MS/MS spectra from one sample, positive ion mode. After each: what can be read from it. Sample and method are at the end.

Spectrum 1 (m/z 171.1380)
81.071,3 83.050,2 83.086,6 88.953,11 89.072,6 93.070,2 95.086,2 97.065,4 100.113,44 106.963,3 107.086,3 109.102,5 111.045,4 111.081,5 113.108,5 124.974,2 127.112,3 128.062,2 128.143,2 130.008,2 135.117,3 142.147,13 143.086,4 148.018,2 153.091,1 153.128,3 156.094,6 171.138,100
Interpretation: Ion C10H19O2+, likely [M+H]+ of C10H18O2; structure open. Retention 9.0 min.

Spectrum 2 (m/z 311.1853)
111.044,5 [C6H7O2+] 153.054,10 [C8H9O3+] 181.049,4 [C9H9O4+] 181.122,4 191.106,6 [C12H15O2+] 209.117,100 [C12H17O3+] 237.112,65 255.122,11 293.174,5 311.185,3 [C17H27O5+ precursor]
Interpretation: Ion C17H27O5+, likely [M+H]+ of C17H26O5; structure open. (p = 0.83). Retention 9.2 min.

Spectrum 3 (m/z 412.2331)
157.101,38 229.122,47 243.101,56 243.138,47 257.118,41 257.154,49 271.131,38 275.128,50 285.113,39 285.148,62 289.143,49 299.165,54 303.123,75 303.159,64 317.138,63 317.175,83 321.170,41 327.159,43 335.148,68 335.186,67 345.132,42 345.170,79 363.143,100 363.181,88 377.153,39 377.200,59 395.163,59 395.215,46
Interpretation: Ion C21H34NO7+, likely [M+NH4]+ of C21H30O7; structure open. Retention 9.0 min.

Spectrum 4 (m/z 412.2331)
215.107,34 [C14H15O2+] 229.122,48 243.102,39 243.138,40 257.118,51 257.154,39 271.134,38 271.165,34 275.128,43 285.113,46 285.149,49 [C18H21O3+] 289.143,41 299.164,43 [C19H23O3+] 303.123,72 303.159,41 [C18H23O4+] 317.139,76 [C18H21O5+] 317.175,64 [C19H25O4+] 327.160,32 [C20H23O4+] 331.118,39 335.149,60 [C18H23O6+] 345.133,37 345.170,69 [C20H25O5+] 349.202,39 [C20H29O5+] 363.143,100 363.181,68 [C20H27O6+] 377.158,49 377.197,56 [C21H29O6+] 395.166,55
Interpretation: Ion C21H34NO7+, likely [M+NH4]+ of C21H30O7; structure open. (p = 0.97). Retention 8.5 min.

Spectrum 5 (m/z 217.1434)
79.055,9 [C6H7+] 81.070,6 [C6H9+] 83.086,16 [C6H11+] 93.070,8 [C7H9+] 97.102,74 [C7H13+] 107.086,31 [C8H11+] 109.102,2 111.081,3 117.070,2 125.096,100 [C8H13O+] 135.081,24 [C9H11O+] 143.107,3 149.133,2 153.091,20 [C9H13O2+] 157.102,3 157.122,9 [C9H17O2+ (*CCCCCCCC(=O)OC)] 171.102,4 171.117,3 185.117,5 [C10H17O3+] 203.128,50 [C10H19O4+]
Interpretation: Likely Dimethyl azelate, COC(=O)CCCCCCCC(=O)OC (C11H20O4, [M+H]+). Class: Fatty Acyls. (p = 0.71). Retention 9.2 min.
Chance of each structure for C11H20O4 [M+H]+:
Dimethyl azelate, COC(=O)CCCCCCCC(=O)OC (0.71)
10-Methoxy-10-oxodecanoic acid, COC(=O)CCCCCCCCC(=O)O (0.04)
something else (0.25)

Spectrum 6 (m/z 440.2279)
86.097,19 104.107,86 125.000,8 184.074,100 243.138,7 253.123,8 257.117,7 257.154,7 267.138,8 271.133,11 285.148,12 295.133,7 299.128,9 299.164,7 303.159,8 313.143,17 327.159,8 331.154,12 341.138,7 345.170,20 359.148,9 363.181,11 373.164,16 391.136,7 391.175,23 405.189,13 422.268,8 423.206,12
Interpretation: By mass alone: 104.107 C5H14NO+, 86.097 C5H12N+. Retention 8.8 min.

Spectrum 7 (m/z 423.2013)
107.086,18 [C8H11+] 109.065,16 [C7H9O+] 145.101,16 [C11H13+] 157.101,16 [C12H13+] 159.117,14 [C12H15+] 171.117,18 [C13H15+] 183.117,15 [C14H15+] 187.112,17 [C13H15O+] 199.112,16 [C14H15O+] 211.111,19 212.991,32 215.107,17 [C14H15O2+] 225.127,22 [C16H17O+] 229.122,17 239.107,14 243.138,18 [C16H19O2+] 253.122,20 257.117,16 264.269,100 267.138,20 271.133,25 [C17H19O3+] 285.149,26 [C18H21O3+] 299.128,18 313.144,31 [C19H21O4+] 331.154,17 [C19H23O5+] 345.170,25 [C20H25O5+] 373.162,17 391.176,22 [C21H27O7+]
Interpretation: Ion C22H31O8+, likely [M+H]+ of C22H30O8; structure open. (p = 0.86). Retention 9.0 min.

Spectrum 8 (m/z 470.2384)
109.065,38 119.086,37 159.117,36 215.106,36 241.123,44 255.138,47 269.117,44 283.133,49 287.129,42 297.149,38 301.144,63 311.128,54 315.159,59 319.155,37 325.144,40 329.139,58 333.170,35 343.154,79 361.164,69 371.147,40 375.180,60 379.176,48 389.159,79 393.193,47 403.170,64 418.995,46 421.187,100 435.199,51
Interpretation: Ion C23H36NO9+, likely [M+NH4]+ of C23H32O9; structure open. Retention 9.3 min.

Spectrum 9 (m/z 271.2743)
95.086,2 183.175,2 240.232,100 [C15H30NO+] 254.248,14 [C16H32NO+] 271.274,31 [C16H35N2O+ precursor]
Interpretation: Tentatively N-[3-(methylamino)propyl]dodecanamide, CCCCCCCCCCCC(=O)NCCCNC or a related isomer (C16H34N2O, [M+H]+). (p = 0.67). Retention 8.6 min.
Chance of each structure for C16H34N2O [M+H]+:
N-[3-(methylamino)propyl]dodecanamide, CCCCCCCCCCCC(=O)NCCCNC (0.67)
something else (0.33)

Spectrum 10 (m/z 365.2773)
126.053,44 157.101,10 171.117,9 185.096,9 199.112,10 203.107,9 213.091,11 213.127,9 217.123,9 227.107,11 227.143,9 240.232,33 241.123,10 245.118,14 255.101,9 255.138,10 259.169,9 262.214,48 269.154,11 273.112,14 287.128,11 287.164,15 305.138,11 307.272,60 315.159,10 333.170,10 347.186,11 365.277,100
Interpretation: Tentatively Lauramidopropyl betaine, CCCCCCCCCCCC(=O)NCCC[N+](C)(C)CC(=O)[O-] or a related isomer (C19H38N2O3, [M+Na]+). Retention 8.6 min.

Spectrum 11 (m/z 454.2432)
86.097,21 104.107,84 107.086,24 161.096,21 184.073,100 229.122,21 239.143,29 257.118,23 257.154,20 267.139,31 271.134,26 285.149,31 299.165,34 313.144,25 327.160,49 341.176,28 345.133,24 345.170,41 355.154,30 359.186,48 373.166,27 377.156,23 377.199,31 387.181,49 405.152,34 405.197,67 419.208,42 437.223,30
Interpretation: Losses from the precursor: H2O + NH3 to 419.208. By mass alone: 107.086 C8H11+, 104.107 C5H14NO+, 86.097 C5H12N+. Retention 9.3 min.

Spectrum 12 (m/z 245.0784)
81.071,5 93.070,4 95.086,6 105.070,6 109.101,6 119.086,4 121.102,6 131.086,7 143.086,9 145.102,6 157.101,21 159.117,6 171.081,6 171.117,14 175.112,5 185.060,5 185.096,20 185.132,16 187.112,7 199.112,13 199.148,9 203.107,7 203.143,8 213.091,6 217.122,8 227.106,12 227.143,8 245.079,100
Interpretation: Tentative composition C12H14NaO4+. Retention 8.9 min.

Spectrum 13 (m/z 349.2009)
107.086,31 [C8H11+] 157.101,30 [C12H13+] 173.096,38 [C12H13O+] 183.117,38 [C14H15+] 187.112,32 [C13H15O+] 193.086,40 [C11H13O3+] 197.132,41 [C15H17+] 203.107,38 [C13H15O2+] 211.148,43 [C16H19+] 215.107,34 [C14H15O2+] 219.102,66 [C13H15O3+] 221.117,37 229.122,66 [C15H17O2+] 243.138,44 [C16H19O2+] 247.096,33 [C14H15O4+] 257.118,33 257.154,100 [C17H21O2+] 261.148,31 271.133,35 [C17H19O3+] 271.169,41 [C18H23O2+] 275.164,45 [C17H23O3+] 285.185,48 [C19H25O2+] 289.144,38 [C17H21O4+] 303.195,31 [C19H27O3+] 313.180,45 [C20H25O3+] 317.138,29 331.190,63 [C20H27O4+] 349.201,64 [C20H29O5+ precursor]
Interpretation: Ion C20H29O5+, likely [M+H]+ of C20H28O5; structure open. (p = 0.87). Retention 8.9 min.

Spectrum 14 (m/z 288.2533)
88.076,100 [C4H10NO+] 95.086,4 [C7H11+] 105.071,2 106.087,26 [C4H12NO2+] 107.086,2 119.086,2 133.101,5 [C10H13+] 151.112,4 [C10H15O+] 157.101,3 171.117,2 179.106,4 186.100,2 199.112,2 227.201,56 [C14H27O2+] 228.109,2 228.140,8 239.128,2 242.163,3 256.106,2 256.134,2 257.138,6 270.154,4 288.253,37 [C16H34NO3+ precursor]
Interpretation: Tentatively Lauryl diethanolamide, CCCCCCCCCCCC(=O)N(CCO)CCO or a related isomer (C16H33NO3, [M+H]+). Class: Fatty Acyls. (p = 0.52). Retention 9.2 min.
Chance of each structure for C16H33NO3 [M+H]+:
Lauryl diethanolamide, CCCCCCCCCCCC(=O)N(CCO)CCO (0.31)
something else (0.69)

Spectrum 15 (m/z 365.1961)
119.086,28 [C9H11+] 145.101,28 [C11H13+] 157.101,34 [C12H13+] 171.117,39 [C13H15+] 173.096,27 [C12H13O+] 185.096,36 [C13H13O+] 185.132,37 [C14H17+] 199.112,33 [C14H15O+] 203.107,28 [C13H15O2+] 213.092,31 213.128,28 [C15H17O+] 227.107,41 227.143,39 [C16H19O+] 231.102,59 [C14H15O3+] 231.137,28 245.117,40 245.154,37 [C16H21O2+] 255.138,41 [C17H19O2+] 263.127,44 269.154,31 [C18H21O2+] 273.113,36 273.149,42 [C17H21O3+] 287.164,58 [C18H23O3+] 291.123,100 [C16H19O5+] 305.138,48 [C17H21O5+] 305.175,28 [C18H25O4+] 315.159,39 [C19H23O4+] 333.170,46 [C19H25O5+]
Interpretation: Ion C20H29O6+, likely [M+H]+ of C20H28O6; structure open. (p = 0.83). Retention 9.3 min.

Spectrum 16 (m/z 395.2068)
119.086,13 [C9H11+] 145.101,13 [C11H13+] 159.117,12 [C12H15+] 171.117,11 [C13H15+] 173.096,12 [C12H13O+] 187.112,11 [C13H15O+] 197.132,12 [C15H17+] 201.091,11 [C13H13O2+] 201.128,11 [C14H17O+] 203.107,19 [C13H15O2+] 211.112,11 [C15H15O+] 215.107,14 [C14H15O2+] 225.128,12 229.123,15 [C15H17O2+] 239.143,12 243.101,15 243.138,19 [C16H19O2+] 257.154,17 [C17H21O2+] 259.169,100 [C17H23O2+] 271.134,16 285.149,20 [C18H21O3+] 299.164,12 [C19H23O3+] 303.160,14 [C18H23O4+] 317.175,12 [C19H25O4+] 321.171,13 [C18H25O5+] 331.154,12 346.172,16 363.181,14 [C20H27O6+]
Interpretation: Ion C21H31O7+, likely [M+H]+ of C21H30O7; structure open. (p = 0.86). Retention 9.4 min.

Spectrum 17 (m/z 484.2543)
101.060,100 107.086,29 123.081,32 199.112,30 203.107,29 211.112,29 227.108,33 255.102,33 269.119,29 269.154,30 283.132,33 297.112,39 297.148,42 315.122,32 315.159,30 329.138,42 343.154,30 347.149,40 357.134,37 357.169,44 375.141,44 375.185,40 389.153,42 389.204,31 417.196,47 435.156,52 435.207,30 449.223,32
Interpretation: The ion is C24H38NO9+. A better scan would help confirm this. Some main peaks are unassigned, so the spectrum may be mixed. Retention 8.9 min.

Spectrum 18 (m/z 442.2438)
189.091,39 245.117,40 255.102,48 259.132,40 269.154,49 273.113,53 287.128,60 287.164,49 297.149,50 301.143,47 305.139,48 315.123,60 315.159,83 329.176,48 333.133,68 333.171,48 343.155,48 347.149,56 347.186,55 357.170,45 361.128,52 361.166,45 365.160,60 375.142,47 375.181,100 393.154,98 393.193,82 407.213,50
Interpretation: Ion C22H36NO8+, likely [M+NH4]+ of C22H32O8; structure open. Retention 8.6 min.

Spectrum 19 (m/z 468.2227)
211.112,39 [C15H15O+] 215.107,39 [C14H15O2+] 229.123,39 [C15H17O2+] 243.138,42 [C16H19O2+] 253.124,44 [C17H17O2+] 271.133,46 [C17H19O3+] 281.118,38 299.128,62 313.144,64 327.123,46 327.156,47 331.155,49 [C19H23O5+] 341.138,63 341.175,55 [C21H25O4+] 345.170,43 [C20H25O5+] 355.190,44 359.150,63 [C20H23O6+] 373.163,65 373.206,50 383.189,39 387.140,39 391.172,54 401.151,68 401.204,81 [C19H31NO8+•] 419.165,100 419.211,43 433.183,45 433.234,56
Interpretation: The ion is C23H34NO9+. (p = 0.99). Retention 8.6 min.

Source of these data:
Source given for the study: environmental samples
Mass spectrometer: Q Exactive
Preparation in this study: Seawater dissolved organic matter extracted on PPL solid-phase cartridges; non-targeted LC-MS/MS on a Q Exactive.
Extract: PPL solid-phase extraction
Material: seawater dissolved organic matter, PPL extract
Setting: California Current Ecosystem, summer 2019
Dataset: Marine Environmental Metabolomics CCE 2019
